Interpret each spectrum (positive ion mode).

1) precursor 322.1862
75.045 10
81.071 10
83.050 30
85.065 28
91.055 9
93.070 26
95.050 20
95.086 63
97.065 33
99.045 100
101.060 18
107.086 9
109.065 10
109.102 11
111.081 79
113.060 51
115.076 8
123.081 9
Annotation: Ion C14H28NO7+, likely [M+NH4]+ of C14H24O7; structure open. Observed at 7.3 min.
Annotated peaks: 75.045 C3H7O2+; 81.071 C6H9+; 83.050 C5H7O+; 85.065 C5H9O+; 91.055 C7H7+; 93.070 C7H9+; 95.050 C6H7O+; 95.086 C7H11+; 97.065 C6H9O+; 99.045 C5H7O2+; 101.060 C5H9O2+; 107.086 C8H11+; 109.065 C7H9O+; 109.102 C8H13+; 111.081 C7H11O+; 113.060 C6H9O2+; 115.076 C6H11O2+

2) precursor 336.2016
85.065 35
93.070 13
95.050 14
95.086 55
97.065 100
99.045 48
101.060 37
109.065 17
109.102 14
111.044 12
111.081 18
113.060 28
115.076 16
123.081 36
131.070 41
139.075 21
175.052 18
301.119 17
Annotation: Ion C15H30NO7+, likely [M+NH4]+ of C15H26O7; structure open. Observed at 7.4 min.
Annotated peaks: 85.065 C5H9O+; 93.070 C7H9+; 95.050 C6H7O+; 95.086 C7H11+; 97.065 C6H9O+; 99.045 C5H7O2+; 101.060 C5H9O2+; 109.065 C7H9O+; 109.102 C8H13+; 111.044 C6H7O2+; 111.081 C7H11O+; 113.060 C6H9O2+; 115.076 C6H11O2+; 131.070 C6H11O3+

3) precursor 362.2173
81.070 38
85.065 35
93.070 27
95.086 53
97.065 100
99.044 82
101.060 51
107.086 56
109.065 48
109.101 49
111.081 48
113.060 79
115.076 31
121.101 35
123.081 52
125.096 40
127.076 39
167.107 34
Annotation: Ion C17H32NO7+, likely [M+NH4]+ of C17H28O7; structure open. Observed at 7.5 min.
Annotated peaks: 81.070 C6H9+; 85.065 C5H9O+; 93.070 C7H9+; 95.086 C7H11+; 97.065 C6H9O+; 99.044 C5H7O2+; 101.060 C5H9O2+; 107.086 C8H11+; 109.065 C7H9O+; 109.101 C8H13+; 111.081 C7H11O+; 113.060 C6H9O2+; 115.076 C6H11O2+; 127.076 C7H11O2+; 167.107 C10H15O2+

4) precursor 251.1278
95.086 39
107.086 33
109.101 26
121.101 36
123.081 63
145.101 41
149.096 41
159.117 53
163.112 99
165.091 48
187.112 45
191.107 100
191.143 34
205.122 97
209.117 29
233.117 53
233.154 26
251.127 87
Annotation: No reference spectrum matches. No formula scored well. Mass differences fit H2O to 233.117, CH2O2 to 205.122, C2H4O2 to 191.107, CH2O2 + H2O to 187.112. Fragments with one fitting formula: 149.096 C10H13O+, 145.101 C11H13+, 109.101 C8H13+, 107.086 C8H11+, 95.086 C7H11+. Observed at 7.5 min.

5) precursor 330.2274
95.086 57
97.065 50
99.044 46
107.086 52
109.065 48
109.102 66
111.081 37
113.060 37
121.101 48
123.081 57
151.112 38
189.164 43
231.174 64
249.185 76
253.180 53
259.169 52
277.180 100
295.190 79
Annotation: Ion C17H32NO5+, likely [M+NH4]+ of C17H28O5; structure open. Observed at 7.5 min.
Annotated peaks: 95.086 C7H11+; 97.065 C6H9O+; 99.044 C5H7O2+; 107.086 C8H11+; 109.065 C7H9O+; 109.102 C8H13+; 111.081 C7H11O+; 113.060 C6H9O2+; 151.112 C10H15O+; 189.164 C14H21+; 231.174 C16H23O+ loss of CH9NO4; 249.185 C16H25O2+ loss of CH7NO3; 253.180 C15H25O3+ loss of C2H7NO2; 259.169 C17H23O2+ loss of H9NO3

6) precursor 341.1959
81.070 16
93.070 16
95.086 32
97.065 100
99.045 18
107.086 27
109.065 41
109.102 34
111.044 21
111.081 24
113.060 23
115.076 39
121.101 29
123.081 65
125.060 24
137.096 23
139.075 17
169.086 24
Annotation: Tentative composition C18H29O6+. Observed at 7.6 min.
Annotated peaks: 81.070 C6H9+; 93.070 C7H9+; 95.086 C7H11+; 97.065 C6H9O+; 99.045 C5H7O2+; 107.086 C8H11+; 109.065 C7H9O+; 109.102 C8H13+; 111.044 C6H7O2+; 111.081 C7H11O+; 113.060 C6H9O2+; 115.076 C6H11O2+; 125.060 C7H9O2+; 169.086 C9H13O3+

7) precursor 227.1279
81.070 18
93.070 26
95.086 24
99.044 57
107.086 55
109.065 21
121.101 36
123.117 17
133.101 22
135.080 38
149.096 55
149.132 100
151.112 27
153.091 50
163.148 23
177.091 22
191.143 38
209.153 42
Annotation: Ion C12H19O4+, likely [M+H]+ of C12H18O4; structure open. Observed at 7.6 min.
Annotated peaks: 81.070 C6H9+; 93.070 C7H9+; 95.086 C7H11+; 99.044 C5H7O2+; 107.086 C8H11+; 109.065 C7H9O+; 135.080 C9H11O+ loss of C3H8O3; 149.096 C10H13O+ loss of C2H6O3; 149.132 C11H17+ loss of CH2O4; 151.112 C10H15O+ loss of C2H4O3; 153.091 C9H13O2+ loss of C3H6O2; 177.091 C11H13O2+ loss of CH6O2

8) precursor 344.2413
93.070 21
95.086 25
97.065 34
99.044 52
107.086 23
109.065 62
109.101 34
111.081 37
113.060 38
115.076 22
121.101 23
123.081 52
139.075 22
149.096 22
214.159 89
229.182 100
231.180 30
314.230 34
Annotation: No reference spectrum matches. No formula scored well. Fragments with one fitting formula: 115.076 C6H11O2+, 113.060 C6H9O2+, 111.081 C7H11O+, 109.101 C8H13+, 109.065 C7H9O+, 107.086 C8H11+, 99.044 C5H7O2+, 97.065 C6H9O+, 95.086 C7H11+, 93.070 C7H9+. Observed at 7.6 min.

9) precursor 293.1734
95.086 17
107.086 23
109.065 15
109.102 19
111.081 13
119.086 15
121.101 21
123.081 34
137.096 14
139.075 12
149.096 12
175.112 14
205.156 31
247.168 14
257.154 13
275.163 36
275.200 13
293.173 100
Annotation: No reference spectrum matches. No formula scored well. Mass differences fit H2O to 275.163, 2 H2O to 257.154, CH2O2 to 247.168. Fragments with one fitting formula: 149.096 C10H13O+, 119.086 C9H11+, 111.081 C7H11O+, 109.102 C8H13+, 109.065 C7H9O+, 107.086 C8H11+, 95.086 C7H11+. Observed at 7.7 min.

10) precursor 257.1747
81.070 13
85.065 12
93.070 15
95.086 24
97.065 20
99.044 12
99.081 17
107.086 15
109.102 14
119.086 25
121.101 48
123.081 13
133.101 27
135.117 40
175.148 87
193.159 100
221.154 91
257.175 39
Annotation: A weak lead: FA 14:2;O2, C14H24O4, [M+H]+. Observed at 7.8 min.
Annotated peaks: 81.070 C6H9+; 85.065 C5H9O+; 93.070 C7H9+; 95.086 C7H11+; 97.065 C6H9O+; 99.044 C5H7O2+; 99.081 C6H11O+; 107.086 C8H11+; 109.102 C8H13+; 119.086 C9H11+; 175.148 C13H19+ loss of CH6O4; 193.159 C13H21O+ loss of CH2O2 + H2O; 221.154 C14H21O2+ loss of 2 H2O; 257.175 C14H25O4+ precursor

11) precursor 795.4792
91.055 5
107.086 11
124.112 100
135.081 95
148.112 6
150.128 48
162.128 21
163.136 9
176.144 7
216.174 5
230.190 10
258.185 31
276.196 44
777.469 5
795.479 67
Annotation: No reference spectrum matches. No formula scored well. Fragments with one fitting formula: 162.128 C11H16N+, 150.128 C10H16N+, 148.112 C10H14N+, 135.081 C9H11O+, 124.112 C8H14N+, 107.086 C8H11+, 91.055 C7H7+. Observed at 7.9 min.

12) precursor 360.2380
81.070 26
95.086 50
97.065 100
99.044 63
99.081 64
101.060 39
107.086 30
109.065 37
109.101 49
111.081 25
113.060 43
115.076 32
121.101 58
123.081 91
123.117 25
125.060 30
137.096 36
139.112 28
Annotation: Ion C18H34NO6+, likely [M+NH4]+ of C18H30O6; structure open. Observed at 8.0 min.
Annotated peaks: 81.070 C6H9+; 95.086 C7H11+; 97.065 C6H9O+; 99.044 C5H7O2+; 99.081 C6H11O+; 101.060 C5H9O2+; 107.086 C8H11+; 109.065 C7H9O+; 109.101 C8H13+; 111.081 C7H11O+; 113.060 C6H9O2+; 115.076 C6H11O2+; 125.060 C7H9O2+; 139.112 C9H15O+

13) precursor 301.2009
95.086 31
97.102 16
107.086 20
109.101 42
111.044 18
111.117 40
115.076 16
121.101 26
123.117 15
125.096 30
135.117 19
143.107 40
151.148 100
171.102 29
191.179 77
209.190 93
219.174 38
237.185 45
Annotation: Ion C16H29O5+, likely [M+H]+ of C16H28O5; structure open. Observed at 8.0 min.
Annotated peaks: 95.086 C7H11+; 97.102 C7H13+; 107.086 C8H11+; 109.101 C8H13+; 111.044 C6H7O2+; 111.117 C8H15+; 115.076 C6H11O2+; 143.107 C8H15O2+; 151.148 C11H19+; 171.102 C9H15O3+; 191.179 C14H23+; 209.190 C14H25O+ loss of C2H4O4; 219.174 C15H23O+ loss of CH6O4; 237.185 C15H25O2+ loss of CH2O2 + H2O

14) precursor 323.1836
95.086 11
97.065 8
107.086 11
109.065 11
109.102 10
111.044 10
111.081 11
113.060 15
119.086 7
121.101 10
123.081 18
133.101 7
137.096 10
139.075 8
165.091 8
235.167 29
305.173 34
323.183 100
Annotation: Tentative composition C16H28NaO5+. Observed at 8.0 min.
Annotated peaks: 95.086 C7H11+; 97.065 C6H9O+; 107.086 C8H11+; 109.065 C7H9O+; 109.102 C8H13+; 111.044 C6H7O2+; 111.081 C7H11O+; 113.060 C6H9O2+; 119.086 C9H11+; 165.091 C10H13O2+; 235.167 C13H24NaO2+ loss of C3H4O3; 305.173 C16H26NaO4+ loss of H2O; 323.183 C16H28NaO5+ precursor

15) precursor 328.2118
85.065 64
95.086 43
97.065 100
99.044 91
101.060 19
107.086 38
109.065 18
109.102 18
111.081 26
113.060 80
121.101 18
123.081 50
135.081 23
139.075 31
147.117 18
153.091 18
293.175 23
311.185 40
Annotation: Ion formula C17H30NO5+; adduct and structure open. A better scan would help confirm this. Observed at 8.1 min.
Annotated peaks: 85.065 C5H9O+; 95.086 C7H11+; 97.065 C6H9O+; 99.044 C5H7O2+; 101.060 C5H9O2+; 107.086 C8H11+; 109.065 C7H9O+; 109.102 C8H13+; 111.081 C7H11O+; 113.060 C6H9O2+; 135.081 C9H11O+; 153.091 C9H13O2+

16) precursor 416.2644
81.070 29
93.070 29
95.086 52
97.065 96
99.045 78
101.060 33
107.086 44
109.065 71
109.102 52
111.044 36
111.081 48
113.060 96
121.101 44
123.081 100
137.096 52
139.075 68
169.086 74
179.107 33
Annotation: Ion C21H38NO7+, likely [M+NH4]+ of C21H34O7; structure open. Observed at 8.1 min.
Annotated peaks: 81.070 C6H9+; 93.070 C7H9+; 95.086 C7H11+; 97.065 C6H9O+; 99.045 C5H7O2+; 101.060 C5H9O2+; 107.086 C8H11+; 109.065 C7H9O+; 109.102 C8H13+; 111.044 C6H7O2+; 111.081 C7H11O+; 113.060 C6H9O2+; 169.086 C9H13O3+; 179.107 C11H15O2+

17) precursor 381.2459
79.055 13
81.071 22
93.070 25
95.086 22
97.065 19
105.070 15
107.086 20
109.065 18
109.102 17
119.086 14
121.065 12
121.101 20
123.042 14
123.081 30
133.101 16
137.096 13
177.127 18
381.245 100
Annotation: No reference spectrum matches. Candidate ion formulas, none certain: C22H37O3S+ (score 0.51, explains 95%). Assuming C22H37O3S+: assigned ions: 177.127 C12H17O+, 121.065 C8H9O+, 119.086 C9H11+, 109.102 C8H13+, 109.065 C7H9O+, 107.086 C8H11+, 105.070 C8H9+, 97.065 C6H9O+, 95.086 C7H11+, 93.070 C7H9+, 81.071 C6H9+, 79.055 C6H7+. Observed at 8.2 min.

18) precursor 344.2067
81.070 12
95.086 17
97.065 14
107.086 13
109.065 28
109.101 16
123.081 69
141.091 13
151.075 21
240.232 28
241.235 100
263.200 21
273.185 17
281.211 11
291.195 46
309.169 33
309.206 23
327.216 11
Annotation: Ion formula C17H30NO6+; adduct and structure open. A better scan would help confirm this. Observed at 8.5 min.
Annotated peaks: 81.070 C6H9+; 95.086 C7H11+; 97.065 C6H9O+; 107.086 C8H11+; 109.065 C7H9O+; 109.101 C8H13+; 141.091 C8H13O2+; 151.075 C9H11O2+

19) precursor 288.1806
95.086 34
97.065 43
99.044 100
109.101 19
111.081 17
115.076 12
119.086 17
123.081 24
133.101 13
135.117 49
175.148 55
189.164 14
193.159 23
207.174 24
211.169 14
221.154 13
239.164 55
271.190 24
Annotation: Tentative composition C14H26NO5+. Observed at 8.6 min.
Annotated peaks: 95.086 C7H11+; 97.065 C6H9O+; 99.044 C5H7O2+; 109.101 C8H13+; 111.081 C7H11O+; 115.076 C6H11O2+; 119.086 C9H11+; 175.148 C13H19+; 193.159 C13H21O+ loss of CH5NO4; 211.169 C13H23O2+ loss of CH3NO3

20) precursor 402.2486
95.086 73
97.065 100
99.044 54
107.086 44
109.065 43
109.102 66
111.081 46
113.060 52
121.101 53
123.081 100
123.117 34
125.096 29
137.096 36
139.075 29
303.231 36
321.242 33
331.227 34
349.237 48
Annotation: Ion C20H36NO7+, likely [M+NH4]+ of C20H32O7; structure open. A better scan would help confirm this. Observed at 8.6 min.
Annotated peaks: 95.086 C7H11+; 97.065 C6H9O+; 99.044 C5H7O2+; 107.086 C8H11+; 109.065 C7H9O+; 109.102 C8H13+; 111.081 C7H11O+; 113.060 C6H9O2+

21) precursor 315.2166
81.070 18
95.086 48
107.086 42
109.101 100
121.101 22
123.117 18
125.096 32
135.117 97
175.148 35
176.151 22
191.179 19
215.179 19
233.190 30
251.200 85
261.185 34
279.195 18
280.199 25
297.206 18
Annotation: Ion C17H31O5+, likely [M+H]+ of C17H30O5; structure open. Observed at 8.6 min.
Annotated peaks: 81.070 C6H9+; 95.086 C7H11+; 107.086 C8H11+; 109.101 C8H13+; 191.179 C14H23+; 215.179 C16H23+; 233.190 C16H25O+ loss of CH6O4; 251.200 C16H27O2+ loss of CH2O2 + H2O; 261.185 C17H25O2+ loss of 3 H2O; 279.195 C17H27O3+ loss of 2 H2O; 297.206 C17H29O4+ loss of H2O

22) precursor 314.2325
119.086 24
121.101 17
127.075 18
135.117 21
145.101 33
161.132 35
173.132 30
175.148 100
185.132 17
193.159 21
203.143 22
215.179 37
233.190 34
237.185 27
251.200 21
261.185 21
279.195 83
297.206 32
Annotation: Ion C17H32NO4+, likely [M+NH4]+ of C17H28O4; structure open. Observed at 8.6 min.
Annotated peaks: 119.086 C9H11+; 127.075 C7H11O2+; 145.101 C11H13+; 161.132 C12H17+; 185.132 C14H17+; 193.159 C13H21O+; 203.143 C14H19O+; 215.179 C16H23+ loss of CH9NO4; 233.190 C16H25O+ loss of CH7NO3; 237.185 C15H25O2+ loss of C2H7NO2

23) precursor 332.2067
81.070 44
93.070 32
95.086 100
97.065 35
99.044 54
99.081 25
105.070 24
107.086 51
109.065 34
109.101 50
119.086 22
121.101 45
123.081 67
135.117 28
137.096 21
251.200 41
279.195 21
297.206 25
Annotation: Ion C16H30NO6+, likely [M+NH4]+ of C16H26O6; structure open. Observed at 8.7 min.
Annotated peaks: 81.070 C6H9+; 93.070 C7H9+; 95.086 C7H11+; 97.065 C6H9O+; 99.044 C5H7O2+; 99.081 C6H11O+; 105.070 C8H9+; 107.086 C8H11+; 109.065 C7H9O+; 109.101 C8H13+; 119.086 C9H11+

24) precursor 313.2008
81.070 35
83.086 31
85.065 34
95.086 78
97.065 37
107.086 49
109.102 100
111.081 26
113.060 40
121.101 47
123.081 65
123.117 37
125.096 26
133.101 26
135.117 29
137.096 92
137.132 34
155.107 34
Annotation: Tentative composition C17H29O5+. This ion alone may not settle the call. Observed at 8.8 min.
Annotated peaks: 81.070 C6H9+; 83.086 C6H11+; 85.065 C5H9O+; 95.086 C7H11+; 97.065 C6H9O+; 107.086 C8H11+; 109.102 C8H13+; 111.081 C7H11O+; 113.060 C6H9O2+; 137.132 C10H17+; 155.107 C9H15O2+

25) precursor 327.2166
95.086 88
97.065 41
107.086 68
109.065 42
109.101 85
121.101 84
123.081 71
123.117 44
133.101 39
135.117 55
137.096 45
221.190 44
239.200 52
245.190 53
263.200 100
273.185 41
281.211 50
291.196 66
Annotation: Ion C18H31O5+, likely [M+H]+ of C18H30O5; structure open. Observed at 8.9 min.
Annotated peaks: 95.086 C7H11+; 97.065 C6H9O+; 107.086 C8H11+; 109.065 C7H9O+; 109.101 C8H13+; 221.190 C15H25O+; 239.200 C15H27O2+ loss of C3H4O3; 245.190 C17H25O+ loss of CH6O4; 263.200 C17H27O2+ loss of CH2O2 + H2O; 273.185 C18H25O2+ loss of 3 H2O; 291.196 C18H27O3+ loss of 2 H2O

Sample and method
Source given for the study: environmental samples
Mass spectrometer: Q Exactive
Preparation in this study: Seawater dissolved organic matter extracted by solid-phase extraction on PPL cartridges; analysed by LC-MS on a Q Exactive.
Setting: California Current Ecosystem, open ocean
Extract: solid-phase extraction, PPL cartridge
Material: seawater dissolved organic matter
Study: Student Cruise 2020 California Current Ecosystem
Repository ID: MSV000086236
